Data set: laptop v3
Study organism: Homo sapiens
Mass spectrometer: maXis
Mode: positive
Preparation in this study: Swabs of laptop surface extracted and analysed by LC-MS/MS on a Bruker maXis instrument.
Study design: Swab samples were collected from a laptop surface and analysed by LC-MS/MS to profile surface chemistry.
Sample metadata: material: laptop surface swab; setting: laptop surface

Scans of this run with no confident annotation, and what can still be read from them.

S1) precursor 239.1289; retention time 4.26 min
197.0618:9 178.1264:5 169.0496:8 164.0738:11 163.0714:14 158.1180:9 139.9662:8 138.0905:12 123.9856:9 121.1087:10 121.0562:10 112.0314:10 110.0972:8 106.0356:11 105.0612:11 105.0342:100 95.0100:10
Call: Ion C13H19O4+, likely [M+H]+ of C13H18O4; structure open. A better scan would help confirm this. Confidence 0.92.
Peak assignments: 169.0496: C8H9O4+ loss of C5H10 | 105.0342: C7H5O+ loss of C6H14O3
Structure candidates for C13H18O4 [M+H]+, most likely first: 1-(2-hydroxypropoxy)propan-2-yl benzoate, CC(O)COCC(C)OC(=O)c1ccccc1 (0.11) | 3-(3-hydroxypropoxy)propyl benzoate, O=C(OCCCOCCCO)c1ccccc1 (0.08) | 2-(2-hydroxypropoxy)propyl benzoate, CC(O)COC(C)COC(=O)c1ccccc1 (0.07) | 1-(1-hydroxypropan-2-yloxy)propan-2-yl benzoate, CC(CO)OCC(C)OC(=O)c1ccccc1 (0.05) | 2-(1-hydroxypropan-2-yloxy)propyl benzoate, CC(CO)OC(C)COC(=O)c1ccccc1 (0.04) | something else (0.65)

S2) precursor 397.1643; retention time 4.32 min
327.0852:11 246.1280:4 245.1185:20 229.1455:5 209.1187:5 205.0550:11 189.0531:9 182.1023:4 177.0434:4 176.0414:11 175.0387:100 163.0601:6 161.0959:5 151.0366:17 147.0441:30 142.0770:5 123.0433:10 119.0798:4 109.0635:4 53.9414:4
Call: Tentative composition C23H25O6+. Confidence 0.60.
Peak assignments: 327.0852: C18H15O6+ loss of C5H10 | 245.1185: C15H17O3+ loss of C8H8O3 | 175.0387: C10H7O3+ | 163.0601: C6H11O5+ | 161.0959: C11H13O+ | 147.0441: C9H7O2+ | 123.0433: C7H7O2+

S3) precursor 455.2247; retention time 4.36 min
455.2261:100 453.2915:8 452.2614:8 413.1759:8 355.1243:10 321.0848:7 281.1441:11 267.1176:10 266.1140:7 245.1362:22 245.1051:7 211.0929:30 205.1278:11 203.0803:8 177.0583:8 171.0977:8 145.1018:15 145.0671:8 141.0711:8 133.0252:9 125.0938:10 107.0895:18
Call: Tentative composition C21H36NaO9+. A better scan would help confirm this.

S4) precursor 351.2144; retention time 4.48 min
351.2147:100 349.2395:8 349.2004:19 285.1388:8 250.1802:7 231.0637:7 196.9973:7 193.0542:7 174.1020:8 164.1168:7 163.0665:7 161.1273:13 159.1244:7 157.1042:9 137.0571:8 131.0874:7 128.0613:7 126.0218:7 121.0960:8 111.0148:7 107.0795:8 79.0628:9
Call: Tentative composition C20H31O5+. A better scan would help confirm this.

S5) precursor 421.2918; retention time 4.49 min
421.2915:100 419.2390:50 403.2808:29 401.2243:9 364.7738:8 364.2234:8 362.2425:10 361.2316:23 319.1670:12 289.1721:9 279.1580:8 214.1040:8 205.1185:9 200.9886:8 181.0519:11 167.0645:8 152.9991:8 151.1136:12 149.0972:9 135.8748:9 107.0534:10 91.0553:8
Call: Neutral losses: H2O to 403.2808.

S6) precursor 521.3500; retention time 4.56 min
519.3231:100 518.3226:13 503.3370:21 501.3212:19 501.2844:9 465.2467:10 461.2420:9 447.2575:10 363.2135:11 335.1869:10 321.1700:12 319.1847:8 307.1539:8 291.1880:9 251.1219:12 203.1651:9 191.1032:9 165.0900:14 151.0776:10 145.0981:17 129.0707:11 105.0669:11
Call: Neutral losses: H2O to 503.3370. Fragments with one fitting formula: 129.0707 C10H9+.

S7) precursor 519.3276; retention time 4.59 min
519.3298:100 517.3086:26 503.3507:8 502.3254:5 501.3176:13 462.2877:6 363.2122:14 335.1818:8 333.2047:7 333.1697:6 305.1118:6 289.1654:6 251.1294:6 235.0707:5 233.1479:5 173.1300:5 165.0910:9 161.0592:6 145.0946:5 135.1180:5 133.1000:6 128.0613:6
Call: Tentative composition C28H48NaO7+. A better scan would help confirm this.

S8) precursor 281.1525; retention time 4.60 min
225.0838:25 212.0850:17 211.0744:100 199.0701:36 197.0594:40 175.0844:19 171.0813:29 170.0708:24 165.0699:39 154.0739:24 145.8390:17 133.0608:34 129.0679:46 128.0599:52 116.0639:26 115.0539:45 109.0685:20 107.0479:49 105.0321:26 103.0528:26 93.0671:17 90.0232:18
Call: The ion is C19H21O2+. A better scan would help confirm this. Much of the strong signal is not assigned to this ion.

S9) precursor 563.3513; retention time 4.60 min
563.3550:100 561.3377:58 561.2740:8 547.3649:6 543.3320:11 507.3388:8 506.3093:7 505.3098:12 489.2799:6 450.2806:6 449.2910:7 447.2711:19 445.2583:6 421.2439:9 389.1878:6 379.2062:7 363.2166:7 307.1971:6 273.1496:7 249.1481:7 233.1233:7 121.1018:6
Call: Fragments with one fitting formula: 121.1018 C9H13+.

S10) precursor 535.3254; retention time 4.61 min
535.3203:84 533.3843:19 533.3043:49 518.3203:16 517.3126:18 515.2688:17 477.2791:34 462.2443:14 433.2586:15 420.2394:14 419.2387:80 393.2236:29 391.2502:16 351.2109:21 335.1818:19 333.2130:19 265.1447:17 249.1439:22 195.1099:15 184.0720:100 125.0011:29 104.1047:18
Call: Neutral losses: H2O to 517.3126.

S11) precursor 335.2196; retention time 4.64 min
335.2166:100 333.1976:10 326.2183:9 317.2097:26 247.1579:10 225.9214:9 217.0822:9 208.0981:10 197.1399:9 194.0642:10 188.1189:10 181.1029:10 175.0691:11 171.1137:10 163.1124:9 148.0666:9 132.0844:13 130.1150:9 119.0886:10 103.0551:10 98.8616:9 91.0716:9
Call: Tentative composition C18H32NaO4+. A better scan would help confirm this.

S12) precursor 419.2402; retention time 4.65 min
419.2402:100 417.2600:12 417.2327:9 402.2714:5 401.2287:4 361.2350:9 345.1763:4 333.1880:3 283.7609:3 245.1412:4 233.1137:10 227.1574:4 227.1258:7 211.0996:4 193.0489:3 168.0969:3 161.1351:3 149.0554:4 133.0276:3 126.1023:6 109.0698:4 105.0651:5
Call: Neutral losses: H2O to 401.2287. Fragments with one fitting formula: 105.0651 C3H9N2O2+.

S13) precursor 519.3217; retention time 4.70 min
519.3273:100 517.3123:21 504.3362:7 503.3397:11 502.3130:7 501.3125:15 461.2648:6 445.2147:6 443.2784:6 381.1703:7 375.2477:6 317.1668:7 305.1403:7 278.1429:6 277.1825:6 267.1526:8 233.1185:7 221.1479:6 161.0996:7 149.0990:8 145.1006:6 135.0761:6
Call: Neutral losses: H2O to 501.3125. Fragments with one fitting formula: 145.1006 C11H13+.

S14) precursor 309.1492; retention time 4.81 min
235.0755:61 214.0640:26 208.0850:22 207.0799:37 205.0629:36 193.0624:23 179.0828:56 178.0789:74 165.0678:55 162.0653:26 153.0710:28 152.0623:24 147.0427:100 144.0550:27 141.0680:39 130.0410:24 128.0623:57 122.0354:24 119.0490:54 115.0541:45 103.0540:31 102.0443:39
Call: Tentative composition C20H21O3+. A better scan would help confirm this.

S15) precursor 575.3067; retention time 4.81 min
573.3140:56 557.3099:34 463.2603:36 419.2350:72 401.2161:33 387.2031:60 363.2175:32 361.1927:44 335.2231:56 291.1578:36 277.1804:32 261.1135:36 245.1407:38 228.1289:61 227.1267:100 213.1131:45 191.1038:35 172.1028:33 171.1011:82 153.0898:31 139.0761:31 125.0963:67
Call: Tentative composition C28H47O12+. A better scan would help confirm this.

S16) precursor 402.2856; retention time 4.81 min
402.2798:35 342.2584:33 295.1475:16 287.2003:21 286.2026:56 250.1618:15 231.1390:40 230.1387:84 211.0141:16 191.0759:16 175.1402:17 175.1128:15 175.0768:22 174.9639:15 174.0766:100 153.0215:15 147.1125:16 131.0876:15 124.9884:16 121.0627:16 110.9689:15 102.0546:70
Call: Tentative composition C21H40NO6+. A better scan would help confirm this.

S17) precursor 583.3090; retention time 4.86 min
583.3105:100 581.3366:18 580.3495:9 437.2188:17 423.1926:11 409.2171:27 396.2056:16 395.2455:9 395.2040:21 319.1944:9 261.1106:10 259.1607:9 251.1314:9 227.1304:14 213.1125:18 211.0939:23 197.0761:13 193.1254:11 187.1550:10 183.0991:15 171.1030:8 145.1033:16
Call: Tentative composition C28H48NaO11+. Another ion of the same compound would help confirm this.

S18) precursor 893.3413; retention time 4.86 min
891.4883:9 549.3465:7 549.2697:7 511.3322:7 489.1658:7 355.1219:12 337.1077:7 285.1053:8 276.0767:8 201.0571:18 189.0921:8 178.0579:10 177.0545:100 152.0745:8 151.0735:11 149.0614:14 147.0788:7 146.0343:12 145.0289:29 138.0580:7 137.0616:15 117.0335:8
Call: Ion C50H53O15+, likely [M+H]+ of C50H52O15; structure open. A better scan would help confirm this. Confidence 0.75.
Peak assignments: 549.2697: C29H41O10+ | 489.1658: C39H21+ | 355.1219: C13H23O11+ | 337.1077: C20H17O5+ | 189.0921: C12H13O2+ | 177.0545: C10H9O3+ | 145.0289: C9H5O2+ | 117.0335: C8H5O+

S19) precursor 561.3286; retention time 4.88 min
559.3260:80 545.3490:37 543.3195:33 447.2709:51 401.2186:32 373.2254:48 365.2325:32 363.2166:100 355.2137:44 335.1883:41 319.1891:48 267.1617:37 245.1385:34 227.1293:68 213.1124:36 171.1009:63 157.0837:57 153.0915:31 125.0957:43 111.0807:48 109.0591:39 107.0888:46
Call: Tentative composition C28H49O11+. A better scan would help confirm this.

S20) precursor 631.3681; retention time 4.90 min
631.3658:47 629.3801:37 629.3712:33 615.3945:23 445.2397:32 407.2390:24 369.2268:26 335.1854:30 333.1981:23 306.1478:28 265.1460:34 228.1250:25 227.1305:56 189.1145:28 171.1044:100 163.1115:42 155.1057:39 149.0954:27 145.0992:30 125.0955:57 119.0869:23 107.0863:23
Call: Fragments with one fitting formula: 107.0863 C8H11+.

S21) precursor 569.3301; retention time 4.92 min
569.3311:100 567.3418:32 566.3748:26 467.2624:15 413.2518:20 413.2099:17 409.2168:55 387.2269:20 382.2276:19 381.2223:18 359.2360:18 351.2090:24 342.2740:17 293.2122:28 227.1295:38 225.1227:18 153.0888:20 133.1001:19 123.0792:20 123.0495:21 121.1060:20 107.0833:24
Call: Tentative composition C28H50NaO10+. The call may need more than this one scan.

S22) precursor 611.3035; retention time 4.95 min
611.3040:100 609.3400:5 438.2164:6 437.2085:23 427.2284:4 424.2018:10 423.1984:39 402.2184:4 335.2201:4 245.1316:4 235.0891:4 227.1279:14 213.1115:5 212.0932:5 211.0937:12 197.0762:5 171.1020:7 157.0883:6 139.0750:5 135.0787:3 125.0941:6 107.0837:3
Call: Tentative composition C29H48NaO12+.
Peak assignments: 611.3040: C29H48NaO12+ (precursor) | 427.2284: C20H36NaO8+ loss of C9H12O4 | 227.1279: C12H19O4+ | 213.1115: C11H17O4+ | 211.0937: C9H16NaO4+ | 171.1020: C9H15O3+ | 139.0750: C8H11O2+ | 135.0787: C7H12NaO+ | 125.0941: C6H14NaO+
